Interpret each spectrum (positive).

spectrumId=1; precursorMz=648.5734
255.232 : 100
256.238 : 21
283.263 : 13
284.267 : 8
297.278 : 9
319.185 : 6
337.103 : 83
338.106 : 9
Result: Tentative formulas, best first: C41H78NO2S+ (score 0.69, explains 59%). Assuming C41H78NO2S+: fragment formulas: 297.278 C19H37O2+, 283.263 C18H35O2+, 255.232 C16H31O2+. Retention 759 s.

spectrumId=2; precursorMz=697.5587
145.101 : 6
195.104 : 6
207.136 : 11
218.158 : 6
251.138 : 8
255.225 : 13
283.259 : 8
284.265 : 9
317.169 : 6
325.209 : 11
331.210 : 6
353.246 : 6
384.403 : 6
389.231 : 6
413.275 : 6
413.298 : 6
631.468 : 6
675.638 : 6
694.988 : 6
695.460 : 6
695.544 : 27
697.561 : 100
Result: Small ions: 145.101 C11H13+. Retention 767 s.

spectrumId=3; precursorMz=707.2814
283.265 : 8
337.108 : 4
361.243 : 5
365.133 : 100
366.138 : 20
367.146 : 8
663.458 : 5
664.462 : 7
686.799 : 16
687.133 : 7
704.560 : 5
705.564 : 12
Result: Ion formula probably C40H44NaO10+. Retention 775 s.
Annotated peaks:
- 337.108 C20H17O5+
- 365.133 C29H17+

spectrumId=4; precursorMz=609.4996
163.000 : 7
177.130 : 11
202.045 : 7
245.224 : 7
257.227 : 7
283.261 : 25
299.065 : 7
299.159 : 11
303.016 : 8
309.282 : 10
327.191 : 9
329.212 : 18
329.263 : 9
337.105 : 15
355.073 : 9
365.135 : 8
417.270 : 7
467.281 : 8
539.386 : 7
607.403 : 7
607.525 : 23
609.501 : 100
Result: Unknown. Retention 747 s.

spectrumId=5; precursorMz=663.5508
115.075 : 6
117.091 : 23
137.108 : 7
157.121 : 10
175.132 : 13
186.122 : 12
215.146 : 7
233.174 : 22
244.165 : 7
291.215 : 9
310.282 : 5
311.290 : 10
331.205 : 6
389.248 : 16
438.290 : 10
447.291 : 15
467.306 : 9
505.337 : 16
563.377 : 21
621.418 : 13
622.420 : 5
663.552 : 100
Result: Small ions: 117.091 C6H13O2+, 115.075 C6H11O2+. Retention 739 s.

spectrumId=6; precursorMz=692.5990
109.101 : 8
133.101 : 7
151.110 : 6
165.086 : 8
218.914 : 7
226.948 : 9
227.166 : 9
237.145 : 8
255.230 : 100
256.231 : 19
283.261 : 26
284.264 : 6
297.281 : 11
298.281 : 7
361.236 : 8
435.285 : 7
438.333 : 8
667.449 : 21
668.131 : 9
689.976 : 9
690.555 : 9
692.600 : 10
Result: Small ions: 133.101 C10H13+, 109.101 C8H13+. Retention 738 s.

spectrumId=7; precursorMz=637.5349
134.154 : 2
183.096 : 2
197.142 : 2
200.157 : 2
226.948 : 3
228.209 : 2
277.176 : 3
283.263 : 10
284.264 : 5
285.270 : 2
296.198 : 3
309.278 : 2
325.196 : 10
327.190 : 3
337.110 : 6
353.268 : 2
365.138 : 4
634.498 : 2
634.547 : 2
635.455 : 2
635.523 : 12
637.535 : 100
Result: Ion formula probably C39H73O6+. A better scan would help confirm this. Retention 738 s.

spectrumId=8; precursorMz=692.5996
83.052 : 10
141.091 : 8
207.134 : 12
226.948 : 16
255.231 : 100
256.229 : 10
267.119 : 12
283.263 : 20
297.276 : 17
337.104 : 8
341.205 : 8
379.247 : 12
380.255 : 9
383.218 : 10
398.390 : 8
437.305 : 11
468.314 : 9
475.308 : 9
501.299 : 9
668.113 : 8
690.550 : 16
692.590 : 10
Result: Small ions: 141.091 C8H13O2+. Retention 769 s.

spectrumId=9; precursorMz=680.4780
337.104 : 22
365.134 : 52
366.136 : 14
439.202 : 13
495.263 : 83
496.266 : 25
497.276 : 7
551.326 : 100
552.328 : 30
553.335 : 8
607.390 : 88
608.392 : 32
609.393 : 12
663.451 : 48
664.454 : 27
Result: Likely Tris(2,4-di-tert-butylphenyl)phosphate, CC(C)(C)c1ccc(OP(=O)(Oc2ccc(C(C)(C)C)cc2C(C)(C)C)Oc2ccc(C(C)(C)C)cc2C(C)(C)C)c(C(C)(C)C)c1 (C42H63O4P, [M+NH4]+). Retention 759 s.
Candidates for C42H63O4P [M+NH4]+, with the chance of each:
- Tris(2,4-di-tert-butylphenyl)phosphate, CC(C)(C)c1ccc(OP(=O)(Oc2ccc(C(C)(C)C)cc2C(C)(C)C)Oc2ccc(C(C)(C)C)cc2C(C)(C)C)c(C(C)(C)C)c1: 79%
- none of these: 21%
Annotated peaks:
- 439.202 C26H32O4P+
- 495.263 C30H40O4P+ (loss of C12H27N)
- 551.326 C34H48O4P+ (loss of C8H19N)
- 607.390 C38H56O4P+ (loss of C4H11N)
- 663.451 C42H64O4P+ (loss of NH3)

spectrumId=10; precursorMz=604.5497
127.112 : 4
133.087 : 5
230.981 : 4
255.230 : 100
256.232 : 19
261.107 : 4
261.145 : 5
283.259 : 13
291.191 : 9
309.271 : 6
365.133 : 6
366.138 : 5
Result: Tentative formulas, best first: C35H74NO6+ (score 0.20, explains 33%). Retention 770 s.

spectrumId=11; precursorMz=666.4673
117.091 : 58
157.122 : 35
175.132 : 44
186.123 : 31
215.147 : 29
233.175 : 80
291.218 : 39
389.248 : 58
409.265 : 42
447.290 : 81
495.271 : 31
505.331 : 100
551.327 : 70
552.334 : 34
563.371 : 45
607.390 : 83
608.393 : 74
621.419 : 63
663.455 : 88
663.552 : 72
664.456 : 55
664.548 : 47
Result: Small ions: 157.122 C9H17O2+, 117.091 C6H13O2+. Retention 759 s.

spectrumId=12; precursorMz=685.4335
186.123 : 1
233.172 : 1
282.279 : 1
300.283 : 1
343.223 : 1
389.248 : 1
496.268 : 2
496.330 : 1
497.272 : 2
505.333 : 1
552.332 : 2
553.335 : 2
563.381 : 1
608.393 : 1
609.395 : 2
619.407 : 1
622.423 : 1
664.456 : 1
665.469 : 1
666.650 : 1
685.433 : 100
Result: Ion formula probably C42H63NaO4P+. Another ion of the same compound would help confirm this. Retention 759 s.

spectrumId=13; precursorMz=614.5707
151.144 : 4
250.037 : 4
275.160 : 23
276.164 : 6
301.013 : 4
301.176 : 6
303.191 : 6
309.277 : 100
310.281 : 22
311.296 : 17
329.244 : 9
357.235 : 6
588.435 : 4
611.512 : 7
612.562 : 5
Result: Ion formula probably C37H76NO5+. Retention 777 s.
Annotated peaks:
- 309.277 C20H37O2+

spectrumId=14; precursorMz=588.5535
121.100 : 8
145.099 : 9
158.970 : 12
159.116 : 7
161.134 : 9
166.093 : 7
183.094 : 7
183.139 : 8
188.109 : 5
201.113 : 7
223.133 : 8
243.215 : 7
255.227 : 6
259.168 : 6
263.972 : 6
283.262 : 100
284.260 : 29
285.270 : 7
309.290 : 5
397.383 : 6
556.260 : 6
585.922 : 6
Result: Small ions: 159.116 C12H15+, 121.100 C9H13+. Tentative formulas, best first: C35H74NO5+ (score 0.25, explains 33%). Retention 775 s.

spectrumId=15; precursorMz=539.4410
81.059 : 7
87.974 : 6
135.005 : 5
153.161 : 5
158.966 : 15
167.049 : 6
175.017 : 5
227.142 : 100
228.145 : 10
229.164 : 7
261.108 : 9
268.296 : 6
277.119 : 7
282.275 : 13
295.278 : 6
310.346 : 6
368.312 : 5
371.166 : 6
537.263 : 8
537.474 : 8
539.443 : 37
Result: Tentative formulas, best first: C31H59N2O5+ (score 0.09, explains 38%). Retention 778 s.

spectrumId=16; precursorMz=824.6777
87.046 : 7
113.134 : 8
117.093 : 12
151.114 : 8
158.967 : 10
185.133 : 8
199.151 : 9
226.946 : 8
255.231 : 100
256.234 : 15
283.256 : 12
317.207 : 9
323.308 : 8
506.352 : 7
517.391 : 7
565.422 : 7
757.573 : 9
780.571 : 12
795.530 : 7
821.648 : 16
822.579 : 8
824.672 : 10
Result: Ion formula probably C52H90NO6+. Retention 743 s.
Annotated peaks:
- 185.133 C14H17+
- 255.231 C16H31O2+
- 565.422 C37H57O4+
- 824.672 C52H90NO6+ (precursor)

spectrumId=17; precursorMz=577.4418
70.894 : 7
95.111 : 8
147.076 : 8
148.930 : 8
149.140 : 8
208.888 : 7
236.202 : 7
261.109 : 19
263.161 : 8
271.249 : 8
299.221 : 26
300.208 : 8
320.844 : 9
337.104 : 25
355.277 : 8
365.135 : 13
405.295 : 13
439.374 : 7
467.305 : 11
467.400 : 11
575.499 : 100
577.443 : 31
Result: Ion formula probably C33H62NaO6+. Another ion of the same compound would help confirm this. Much of the strong signal is not assigned to this ion. Retention 780 s.

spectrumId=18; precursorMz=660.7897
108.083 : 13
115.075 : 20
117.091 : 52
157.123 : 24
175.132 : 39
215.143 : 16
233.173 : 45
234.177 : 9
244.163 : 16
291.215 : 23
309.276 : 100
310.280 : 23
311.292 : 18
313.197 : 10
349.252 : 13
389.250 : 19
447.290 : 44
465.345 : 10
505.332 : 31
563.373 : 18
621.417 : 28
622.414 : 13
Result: Small ions: 117.091 C6H13O2+, 115.075 C6H11O2+. Retention 744 s.

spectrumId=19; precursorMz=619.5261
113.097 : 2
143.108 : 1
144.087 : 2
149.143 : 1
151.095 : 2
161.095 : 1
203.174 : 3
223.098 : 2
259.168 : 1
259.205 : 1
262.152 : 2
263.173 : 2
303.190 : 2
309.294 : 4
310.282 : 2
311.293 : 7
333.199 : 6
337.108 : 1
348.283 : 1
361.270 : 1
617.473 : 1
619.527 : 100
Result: Ion formula probably C39H71O5+. A better scan would help confirm this. Retention 765 s.

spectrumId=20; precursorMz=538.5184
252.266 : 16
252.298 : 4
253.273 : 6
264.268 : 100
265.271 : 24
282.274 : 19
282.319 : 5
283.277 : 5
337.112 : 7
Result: Probably Cer 34:1;O2, C34H67NO3, as [M+H]+. A better scan would help confirm this. Retention 750 s.
Annotated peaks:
- 264.268 C18H34N+

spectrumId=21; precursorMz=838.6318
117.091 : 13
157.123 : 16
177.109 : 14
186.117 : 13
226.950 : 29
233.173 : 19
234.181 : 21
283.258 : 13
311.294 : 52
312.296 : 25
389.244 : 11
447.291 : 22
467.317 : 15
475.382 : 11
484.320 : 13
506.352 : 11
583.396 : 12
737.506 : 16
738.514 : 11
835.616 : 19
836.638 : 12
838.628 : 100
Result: Small ions: 157.123 C9H17O2+, 117.091 C6H13O2+. Retention 764 s.

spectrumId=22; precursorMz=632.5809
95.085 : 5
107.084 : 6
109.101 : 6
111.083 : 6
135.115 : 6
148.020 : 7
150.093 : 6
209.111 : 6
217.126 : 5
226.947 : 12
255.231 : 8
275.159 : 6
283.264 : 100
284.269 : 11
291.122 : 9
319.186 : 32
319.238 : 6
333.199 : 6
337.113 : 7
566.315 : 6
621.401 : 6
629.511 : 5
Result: Composition C37H78NO6+; not identified further. A better scan would help confirm this. Retention 763 s.

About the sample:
Organism: Homo sapiens
Instrument: maXis
Study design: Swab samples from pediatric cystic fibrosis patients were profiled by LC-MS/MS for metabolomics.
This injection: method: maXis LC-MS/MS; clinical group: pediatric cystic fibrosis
Project: Pediatric CF samples
Repository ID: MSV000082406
